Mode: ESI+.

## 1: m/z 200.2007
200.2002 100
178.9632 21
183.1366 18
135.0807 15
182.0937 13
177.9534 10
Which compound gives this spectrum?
Composition C12H26NO+; not identified further. Observed at 9.3 min.

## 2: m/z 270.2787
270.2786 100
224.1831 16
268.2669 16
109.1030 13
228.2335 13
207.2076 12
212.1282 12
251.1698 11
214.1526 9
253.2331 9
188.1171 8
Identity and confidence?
Ion formula probably C17H36NO+. Observed at 9.3 min.

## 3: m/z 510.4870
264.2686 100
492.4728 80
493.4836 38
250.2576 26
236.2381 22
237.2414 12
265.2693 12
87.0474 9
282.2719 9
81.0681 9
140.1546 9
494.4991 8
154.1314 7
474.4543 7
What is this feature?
Probably Cer 32:1;O2, C32H63NO3, as [M+H]+. Observed at 9.4 min.
Peak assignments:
- m/z 236.2381 C16H30N+
- m/z 264.2686 C18H34N+

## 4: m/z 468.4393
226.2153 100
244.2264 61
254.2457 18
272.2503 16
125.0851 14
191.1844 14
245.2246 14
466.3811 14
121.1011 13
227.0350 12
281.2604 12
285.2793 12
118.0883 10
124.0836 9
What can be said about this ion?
Ion formula probably C29H58NO3+. Observed at 9.4 min.
Peak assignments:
- m/z 121.1011 C9H13+
- m/z 226.2153 C14H28NO+
- m/z 244.2264 C14H30NO2+
- m/z 285.2793 C18H37O2+

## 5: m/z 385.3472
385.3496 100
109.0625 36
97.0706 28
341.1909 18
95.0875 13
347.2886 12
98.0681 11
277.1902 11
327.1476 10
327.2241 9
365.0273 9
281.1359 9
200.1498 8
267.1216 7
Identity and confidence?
Composition C27H45O+; not identified further. This scan alone may not settle the call. Much of the strong signal is not assigned to this ion. Observed at 9.4 min.

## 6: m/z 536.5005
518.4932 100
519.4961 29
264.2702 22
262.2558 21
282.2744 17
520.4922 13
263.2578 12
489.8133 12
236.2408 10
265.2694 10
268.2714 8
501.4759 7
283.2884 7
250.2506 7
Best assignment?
Ion C34H66NO3+, likely [M+H]+ of C34H65NO3; structure open. Observed at 9.4 min.
Peak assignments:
- m/z 262.2558 C18H32N+
- m/z 264.2702 C18H34N+
- m/z 518.4932 C34H64NO2+ (H2O lost)

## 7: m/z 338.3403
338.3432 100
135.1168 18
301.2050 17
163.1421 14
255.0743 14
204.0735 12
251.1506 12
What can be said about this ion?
Ion formula probably C22H44NO+. This scan alone may not settle the call. Observed at 9.5 min.

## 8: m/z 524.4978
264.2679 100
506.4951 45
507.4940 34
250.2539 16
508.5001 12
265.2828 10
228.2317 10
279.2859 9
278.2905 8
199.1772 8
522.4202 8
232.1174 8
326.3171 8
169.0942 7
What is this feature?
Ion C33H66NO3+, likely [M+H]+ of C33H65NO3; structure open. This scan alone may not settle the call. Observed at 9.6 min.
Peak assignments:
- m/z 228.2317 C14H30NO+
- m/z 250.2539 C17H32N+
- m/z 264.2679 C18H34N+
- m/z 506.4951 C33H64NO2+ (H2O lost)

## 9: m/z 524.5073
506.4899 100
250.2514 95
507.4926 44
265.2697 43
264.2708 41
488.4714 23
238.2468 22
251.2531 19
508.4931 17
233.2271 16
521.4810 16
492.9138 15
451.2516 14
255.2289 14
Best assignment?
Composition C33H66NO3+; not identified further. This scan alone may not settle the call. Much of the strong signal is not assigned to this ion. Observed at 9.7 min.

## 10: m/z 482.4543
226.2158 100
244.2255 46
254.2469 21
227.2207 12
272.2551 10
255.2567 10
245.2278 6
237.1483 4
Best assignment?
Ion C30H60NO3+, likely [M+H]+ of C30H59NO3; structure open. This scan alone may not settle the call. Observed at 9.7 min.
Peak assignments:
- m/z 226.2158 C14H28NO+
- m/z 254.2469 C16H32NO+

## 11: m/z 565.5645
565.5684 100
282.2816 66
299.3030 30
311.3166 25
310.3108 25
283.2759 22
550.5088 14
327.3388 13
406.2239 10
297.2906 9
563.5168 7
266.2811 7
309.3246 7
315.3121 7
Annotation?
[M+H]+ of C36H72N2O2; probably N-[2-(hexadecanoylamino)ethyl]octadecanamide, CCCCCCCCCCCCCCCCCC(=O)NCCNC(=O)CCCCCCCCCCCCCCC or a near isomer. This scan alone may not settle the call. Observed at 9.8 min.
Peak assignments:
- m/z 282.2816 C18H36NO+
- m/z 283.2759 C17H35N2O+
- m/z 297.2906 C18H37N2O+
- m/z 310.3108 C20H40NO+
- m/z 327.3388 C20H43N2O+
- m/z 565.5684 C36H73N2O2+ precursor
Structure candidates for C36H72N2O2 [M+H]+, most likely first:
- N-[2-(hexadecanoylamino)ethyl]octadecanamide, CCCCCCCCCCCCCCCCCC(=O)NCCNC(=O)CCCCCCCCCCCCCCC, p=73%
- other, p=27%

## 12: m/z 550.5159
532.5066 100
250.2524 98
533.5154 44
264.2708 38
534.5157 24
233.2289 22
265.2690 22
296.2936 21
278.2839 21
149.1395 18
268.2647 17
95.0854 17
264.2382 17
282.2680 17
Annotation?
Probably Cer 35:2;O2, C35H67NO3, as [M+H]+. Observed at 9.8 min.
Peak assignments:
- m/z 95.0854 C7H11+
- m/z 233.2289 C17H29+
- m/z 250.2524 C17H32N+
- m/z 264.2708 C18H34N+
- m/z 268.2647 C17H34NO+
- m/z 278.2839 C19H36N+
- m/z 296.2936 C19H38NO+
- m/z 532.5066 C35H66NO2+ (H2O lost)

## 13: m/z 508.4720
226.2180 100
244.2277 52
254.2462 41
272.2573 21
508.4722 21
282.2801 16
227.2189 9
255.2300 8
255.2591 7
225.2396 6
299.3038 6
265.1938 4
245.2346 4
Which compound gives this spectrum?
Probably Cer 32:2;O2, C32H61NO3, as [M+H]+. Observed at 9.8 min.
Peak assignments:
- m/z 226.2180 C14H28NO+
- m/z 244.2277 C14H30NO2+
- m/z 272.2573 C16H34NO2+
- m/z 282.2801 C18H36NO+
- m/z 508.4722 C32H62NO3+ precursor

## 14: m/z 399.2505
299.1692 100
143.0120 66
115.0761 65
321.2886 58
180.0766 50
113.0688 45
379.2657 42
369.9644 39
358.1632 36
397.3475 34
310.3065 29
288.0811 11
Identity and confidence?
Composition C18H40O7P+; not identified further. Observed at 9.8 min.

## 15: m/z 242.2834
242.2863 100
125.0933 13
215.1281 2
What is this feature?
Composition C16H36N+; not identified further. This scan alone may not settle the call. Observed at 9.9 min.

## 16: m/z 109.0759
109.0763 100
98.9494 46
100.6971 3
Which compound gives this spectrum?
Ion formula probably C6H9N2+. This scan alone may not settle the call. Observed at 9.9 min.

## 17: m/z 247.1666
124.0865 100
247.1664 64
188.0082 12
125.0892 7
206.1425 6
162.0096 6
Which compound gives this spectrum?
Composition C12H19N6+; not identified further. This scan alone may not settle the call. Observed at 9.9 min.
Peak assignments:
- m/z 124.0865 C6H10N3+
- m/z 247.1664 C12H19N6+ precursor

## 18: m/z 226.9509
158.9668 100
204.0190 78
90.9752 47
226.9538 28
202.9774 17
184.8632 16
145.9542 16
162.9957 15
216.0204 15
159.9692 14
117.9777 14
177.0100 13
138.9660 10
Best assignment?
Probably not a sample metabolite as such: salt cluster ion, C3H3O6Na4+. This scan alone may not settle the call. Observed at 9.9 min.

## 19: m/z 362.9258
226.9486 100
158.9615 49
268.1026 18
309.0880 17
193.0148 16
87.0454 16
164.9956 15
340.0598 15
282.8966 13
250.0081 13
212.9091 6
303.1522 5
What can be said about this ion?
Reads as inorganic or metal-containing ion. This scan alone may not settle the call. Observed at 9.9 min.

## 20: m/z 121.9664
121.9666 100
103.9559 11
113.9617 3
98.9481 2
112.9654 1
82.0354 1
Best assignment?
Reads as inorganic or metal-containing ion. This scan alone may not settle the call. Observed at 10.0 min.

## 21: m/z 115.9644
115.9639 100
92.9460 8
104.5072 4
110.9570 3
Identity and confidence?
Reads as inorganic or metal-containing ion. This scan alone may not settle the call. Observed at 10.0 min.

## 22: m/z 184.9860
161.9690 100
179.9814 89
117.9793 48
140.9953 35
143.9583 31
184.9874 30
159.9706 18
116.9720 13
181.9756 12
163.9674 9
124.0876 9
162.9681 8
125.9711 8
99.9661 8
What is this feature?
Reads as inorganic or metal-containing ion. Observed at 10.0 min.

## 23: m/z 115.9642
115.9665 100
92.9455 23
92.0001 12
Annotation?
Reads as inorganic or metal-containing ion. This scan alone may not settle the call. Observed at 10.0 min.

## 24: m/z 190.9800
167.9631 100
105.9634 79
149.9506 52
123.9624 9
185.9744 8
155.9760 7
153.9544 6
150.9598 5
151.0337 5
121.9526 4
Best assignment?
Reads as inorganic or metal-containing ion. Observed at 10.0 min.

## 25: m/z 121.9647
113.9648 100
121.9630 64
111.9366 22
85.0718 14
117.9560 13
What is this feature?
Reads as inorganic or metal-containing ion. This scan alone may not settle the call. Observed at 10.0 min.

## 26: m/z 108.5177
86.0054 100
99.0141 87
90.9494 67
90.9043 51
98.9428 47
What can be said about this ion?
Reads as inorganic or metal-containing ion. This scan alone may not settle the call. Observed at 10.0 min.

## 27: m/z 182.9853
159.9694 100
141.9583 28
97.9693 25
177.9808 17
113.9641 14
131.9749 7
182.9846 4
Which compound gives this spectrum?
Reads as inorganic or metal-containing ion. Observed at 10.0 min.

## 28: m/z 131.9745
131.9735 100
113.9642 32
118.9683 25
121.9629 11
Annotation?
Probably not a sample metabolite as such: iron adduct ion, FeC2H6NO2+. This scan alone may not settle the call. Observed at 10.0 min.

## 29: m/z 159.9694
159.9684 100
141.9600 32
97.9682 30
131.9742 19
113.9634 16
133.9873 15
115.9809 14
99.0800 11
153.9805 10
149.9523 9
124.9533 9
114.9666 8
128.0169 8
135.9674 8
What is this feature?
Neutral losses: H2O to 141.9600, CO to 131.9742, CO2 to 115.9809, CH2O2 to 113.9634. No confident formula. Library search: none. Observed at 10.0 min.

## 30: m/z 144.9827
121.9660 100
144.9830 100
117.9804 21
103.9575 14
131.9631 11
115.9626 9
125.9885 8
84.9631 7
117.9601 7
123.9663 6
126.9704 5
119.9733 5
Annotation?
Reads as inorganic or metal-containing ion. Observed at 10.0 min.

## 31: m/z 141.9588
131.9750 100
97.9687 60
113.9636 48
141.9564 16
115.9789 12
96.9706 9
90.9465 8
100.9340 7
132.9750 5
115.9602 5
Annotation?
Reads as inorganic or metal-containing ion. Observed at 10.0 min.

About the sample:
Organism or sample type: Homo sapiens
Instrument: maXis
Preparation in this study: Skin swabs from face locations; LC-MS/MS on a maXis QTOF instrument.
Sample metadata: treatment: Colgate facial cleanser; material: facial skin swab; time: day 14, 0 hours after use
Dataset: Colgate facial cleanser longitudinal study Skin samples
Keywords: Facial cleanser, skin, temporal
